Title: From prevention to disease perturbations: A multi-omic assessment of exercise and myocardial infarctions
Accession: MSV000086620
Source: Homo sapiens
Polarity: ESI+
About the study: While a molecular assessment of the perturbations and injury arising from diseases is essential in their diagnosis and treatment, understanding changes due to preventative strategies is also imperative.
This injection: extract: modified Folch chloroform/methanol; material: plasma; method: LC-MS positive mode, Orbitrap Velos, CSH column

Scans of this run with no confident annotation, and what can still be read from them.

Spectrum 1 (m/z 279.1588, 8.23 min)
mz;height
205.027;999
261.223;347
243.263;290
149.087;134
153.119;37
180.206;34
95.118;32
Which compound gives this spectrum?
Tentative composition C16H23O4+. A better scan would help confirm this. Some main peaks are unassigned, so the spectrum may be mixed.

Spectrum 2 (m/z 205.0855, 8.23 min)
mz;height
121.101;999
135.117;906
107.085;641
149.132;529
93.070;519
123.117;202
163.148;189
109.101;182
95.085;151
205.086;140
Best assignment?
Ion formula C12H13O3+; adduct and structure open.

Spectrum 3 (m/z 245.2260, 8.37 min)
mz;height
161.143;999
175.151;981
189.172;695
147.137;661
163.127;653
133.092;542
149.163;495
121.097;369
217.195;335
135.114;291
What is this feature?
Ion formula C18H29+; adduct and structure open. Possibly formed in the source. Some main peaks are unassigned, so the spectrum may be mixed.

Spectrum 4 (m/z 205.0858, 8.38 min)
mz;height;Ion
205.087;999;C12H13O3+ precursor
121.101;892;C9H13+ (loss of C3O3)
135.117;548;
93.070;510;C7H9+
107.085;465;C8H11+ (loss of C4H2O3)
149.132;425;
164.919;212;
108.115;177;
137.892;167;
154.018;160;
What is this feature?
Ion formula C12H13O3+; adduct and structure open. A better scan would help confirm this.

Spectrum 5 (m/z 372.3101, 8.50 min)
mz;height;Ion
283.263;999;C18H35O2+ (loss of C3H7NO2)
186.058;246;
356.071;216;
128.954;142;
286.010;139;
267.999;114;
266.997;80;
262.032;75;
312.837;69;
241.249;68;
Best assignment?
Tentatively the lipid MG 18:2 (C21H38O4, [M+NH4]+). A better scan would help confirm this.

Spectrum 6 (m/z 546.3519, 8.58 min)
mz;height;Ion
146.982;999;C2H5NaO4P+
487.280;992;C23H45NaO7P+ (loss of C3H9N)
341.305;698;C21H41O3+
546.354;211;C26H54NNaO7P+ precursor
488.282;43;
363.287;36;
Annotation?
Tentatively the lipid LPC 18:0 (C26H54NO7P, [M+Na]+).

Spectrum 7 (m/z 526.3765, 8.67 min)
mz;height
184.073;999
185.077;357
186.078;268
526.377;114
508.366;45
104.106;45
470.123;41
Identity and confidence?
Ion formula C26H55NO7P+; adduct and structure open. Class: Glycerophospholipids. The selected precursor is its M+2 isotope peak.

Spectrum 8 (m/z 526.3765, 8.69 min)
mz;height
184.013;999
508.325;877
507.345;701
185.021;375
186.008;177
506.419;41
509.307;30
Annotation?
Tentative composition C26H55NO7P+. The selected precursor is its M+2 isotope peak.

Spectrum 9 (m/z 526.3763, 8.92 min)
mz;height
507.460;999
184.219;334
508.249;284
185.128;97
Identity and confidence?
Tentative composition C26H55NO7P+. The selected precursor is its M+2 isotope peak.

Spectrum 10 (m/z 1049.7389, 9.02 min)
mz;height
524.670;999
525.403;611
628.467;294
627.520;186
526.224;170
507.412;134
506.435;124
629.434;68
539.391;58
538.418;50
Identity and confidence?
Tentative composition C52H109N2O14P2+. The selected precursor is its M+2 isotope peak.

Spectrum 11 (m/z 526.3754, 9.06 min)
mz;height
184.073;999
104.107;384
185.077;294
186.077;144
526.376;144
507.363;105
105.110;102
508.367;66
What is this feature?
Tentative composition C26H55NO7P+. Class: Glycerophospholipids. The selected precursor is its M+2 isotope peak.

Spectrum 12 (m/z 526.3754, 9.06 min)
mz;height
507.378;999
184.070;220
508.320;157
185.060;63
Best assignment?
Tentative composition C26H55NO7P+. The selected precursor is its M+2 isotope peak.

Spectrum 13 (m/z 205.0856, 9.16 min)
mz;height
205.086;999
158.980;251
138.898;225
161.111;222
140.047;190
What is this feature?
Tentative composition C12H13O3+. A better scan would help confirm this.

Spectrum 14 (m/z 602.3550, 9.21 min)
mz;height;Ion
602.356;999;C34H49N3NaO5+ precursor
166.022;277;C4H5N3NaO3+
384.189;235;C19H27N3NaO4+
219.174;194;C15H23O+ (piece *Cc1cc(C(C)(C)C)c(O)c(C(C)(C)C)c1)
346.159;49;
321.210;43;C22H27NO+•
241.156;27;C15H22NaO+
347.162;10;
What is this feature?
[M+Na]+ of C34H49N3O5, probably Cn1c(=O)n(Cc2cc(C(C)(C)C)c(O)c(C(C)(C)C)c2)c(=O)n(Cc2cc(C(C)(C)C)c(O)c(C(C)(C)C)c2)c1=O. Class: Benzene and substituted derivatives.
Candidates for C34H49N3O5 [M+Na]+, with the chance of each: 77% Cn1c(=O)n(Cc2cc(C(C)(C)C)c(O)c(C(C)(C)C)c2)c(=O)n(Cc2cc(C(C)(C)C)c(O)c(C(C)(C)C)c2)c1=O; 23% something else

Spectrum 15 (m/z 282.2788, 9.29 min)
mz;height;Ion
282.280;999;C18H36NO+ precursor
247.243;365;C18H31+ (loss of H2O + NH3)
265.253;323;C18H33O+ (loss of NH3)
97.101;129;C7H13+
135.117;120;C10H15+
114.091;106;C6H12NO+
149.133;105;C11H17+
128.107;92;C7H14NO+
111.117;92;C8H15+
95.085;83;C7H11+
Which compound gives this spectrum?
Tentatively the lipid FA 18:1 amide (C18H35NO, [M+H]+).

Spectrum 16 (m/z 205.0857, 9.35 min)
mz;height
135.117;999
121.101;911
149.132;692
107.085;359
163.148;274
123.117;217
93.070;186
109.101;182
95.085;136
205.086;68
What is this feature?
Ion formula C12H13O3+; adduct and structure open.

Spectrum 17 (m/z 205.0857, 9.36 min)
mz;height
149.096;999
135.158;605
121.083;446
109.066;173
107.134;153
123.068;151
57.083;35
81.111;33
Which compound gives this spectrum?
Ion formula C12H13O3+; adduct and structure open. A better scan would help confirm this. Some main peaks are unassigned, so the spectrum may be mixed.

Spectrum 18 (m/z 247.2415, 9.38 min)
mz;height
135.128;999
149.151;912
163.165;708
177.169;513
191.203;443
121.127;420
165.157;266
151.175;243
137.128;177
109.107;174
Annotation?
Ion formula C18H31+; adduct and structure open. A better scan would help confirm this. Some main peaks are unassigned, so the spectrum may be mixed.

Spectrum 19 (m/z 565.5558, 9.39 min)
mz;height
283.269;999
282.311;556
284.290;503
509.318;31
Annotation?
Tentative composition C36H71N2O2+. The selected precursor is its M+2 isotope peak.

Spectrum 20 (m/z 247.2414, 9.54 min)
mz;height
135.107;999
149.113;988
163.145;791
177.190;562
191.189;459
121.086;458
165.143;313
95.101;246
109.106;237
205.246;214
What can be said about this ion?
Ion formula C18H31+; adduct and structure open. A better scan would help confirm this. Some main peaks are unassigned, so the spectrum may be mixed.

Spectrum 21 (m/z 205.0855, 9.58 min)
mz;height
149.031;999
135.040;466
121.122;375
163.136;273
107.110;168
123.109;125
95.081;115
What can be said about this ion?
Ion formula C12H13O3+; adduct and structure open. A better scan would help confirm this. Some main peaks are unassigned, so the spectrum may be mixed.

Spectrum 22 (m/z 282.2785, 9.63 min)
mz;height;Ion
282.279;999;C18H36NO+ precursor
247.242;351;C18H31+ (loss of H2O + NH3)
265.253;304;C18H33O+ (loss of NH3)
97.101;114;C7H13+
135.117;108;C10H15+
149.133;101;C11H17+
114.091;94;C6H12NO+
111.117;86;C8H15+
128.107;83;C7H14NO+
95.085;75;C7H11+
What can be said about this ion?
Tentatively the lipid FA 18:1 amide (C18H35NO, [M+H]+).

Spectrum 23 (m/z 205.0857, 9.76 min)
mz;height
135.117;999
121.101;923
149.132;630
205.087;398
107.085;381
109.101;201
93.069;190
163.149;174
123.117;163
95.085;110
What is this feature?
Ion formula C12H13O3+; adduct and structure open.

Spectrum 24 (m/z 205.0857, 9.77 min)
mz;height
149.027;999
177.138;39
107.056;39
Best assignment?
Tentative composition C12H13O3+. Some main peaks are unassigned, so the spectrum may be mixed.

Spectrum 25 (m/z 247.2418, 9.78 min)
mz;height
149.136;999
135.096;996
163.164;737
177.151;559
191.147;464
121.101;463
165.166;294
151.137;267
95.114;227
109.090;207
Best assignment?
Ion formula C18H31+; adduct and structure open. A better scan would help confirm this. Some main peaks are unassigned, so the spectrum may be mixed.

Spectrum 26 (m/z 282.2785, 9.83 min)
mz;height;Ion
282.279;999;C18H36NO+ precursor
247.242;327;C18H31+ (loss of H2O + NH3)
265.253;302;C18H33O+ (loss of NH3)
97.101;118;C7H13+
135.117;110;C10H15+
149.133;96;C11H17+
114.091;95;C6H12NO+
111.117;89;C8H15+
128.107;80;C7H14NO+
95.085;75;C7H11+
Which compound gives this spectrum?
Tentatively the lipid FA 18:1 amide (C18H35NO, [M+H]+).

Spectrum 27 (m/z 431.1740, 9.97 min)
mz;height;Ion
161.036;999;C6H10O3P+
431.175;736;C20H33O6P2+ precursor
179.047;264;
225.008;188;C6H11O5P2+
243.018;146;C6H13O6P2+
375.112;119;C16H25O6P2+ (loss of C4H8)
311.294;83;
147.117;81;C11H15+
319.049;68;C12H17O6P2+
98.984;42;
Best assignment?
Tentative composition C20H33O6P2+.
Candidates for C20H32O6P2 [M+H]+, with the chance of each: 18% COP1OCC2(CO1)COP(Oc1ccc(C(C)(C)C)cc1C(C)(C)C)OC2 (in silico); 82% something else

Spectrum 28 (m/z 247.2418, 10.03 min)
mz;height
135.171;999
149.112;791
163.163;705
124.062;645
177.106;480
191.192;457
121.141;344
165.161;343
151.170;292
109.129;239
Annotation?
Ion formula C18H31+; adduct and structure open. A better scan would help confirm this. Some main peaks are unassigned, so the spectrum may be mixed.

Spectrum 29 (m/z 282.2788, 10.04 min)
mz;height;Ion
282.279;999;C18H36NO+ precursor
247.242;351;C18H31+ (loss of H2O + NH3)
265.253;316;C18H33O+ (loss of NH3)
97.101;121;C7H13+
135.117;110;C10H15+
149.133;103;C11H17+
114.091;97;C6H12NO+
111.117;85;C8H15+
128.107;81;C7H14NO+
95.085;73;C7H11+
Identity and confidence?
Tentatively the lipid FA 18:1 amide (C18H35NO, [M+H]+).

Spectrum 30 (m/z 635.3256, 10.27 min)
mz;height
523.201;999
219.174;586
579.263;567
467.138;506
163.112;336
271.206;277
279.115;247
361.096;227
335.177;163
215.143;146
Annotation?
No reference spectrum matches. Formula: undetermined. Losses from the precursor: C4H8 to 579.263. Small ions: 163.112 C11H15O+.

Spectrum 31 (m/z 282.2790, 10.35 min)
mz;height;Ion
282.280;999;C18H36NO+ precursor
247.242;357;C18H31+ (loss of H2O + NH3)
265.253;303;C18H33O+ (loss of NH3)
97.101;118;C7H13+
135.117;114;C10H15+
149.133;103;C11H17+
114.091;100;C6H12NO+
111.117;91;C8H15+
128.107;83;C7H14NO+
95.085;75;C7H11+
What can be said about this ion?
Tentatively the lipid FA 18:1 amide (C18H35NO, [M+H]+).

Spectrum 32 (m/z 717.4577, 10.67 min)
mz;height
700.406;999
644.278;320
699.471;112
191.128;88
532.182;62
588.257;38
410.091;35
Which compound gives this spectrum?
Tentative composition C42H61N4O6+. A better scan would help confirm this. Some main peaks are unassigned, so the spectrum may be mixed.

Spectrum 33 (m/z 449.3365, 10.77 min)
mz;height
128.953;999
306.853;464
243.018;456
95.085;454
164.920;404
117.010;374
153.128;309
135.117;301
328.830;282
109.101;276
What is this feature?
Tentative composition C26H45N2O4+. A better scan would help confirm this.

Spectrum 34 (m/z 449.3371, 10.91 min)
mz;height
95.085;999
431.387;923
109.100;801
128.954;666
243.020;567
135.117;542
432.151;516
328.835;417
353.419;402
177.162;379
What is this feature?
Tentative composition C26H45N2O4+. A better scan would help confirm this.
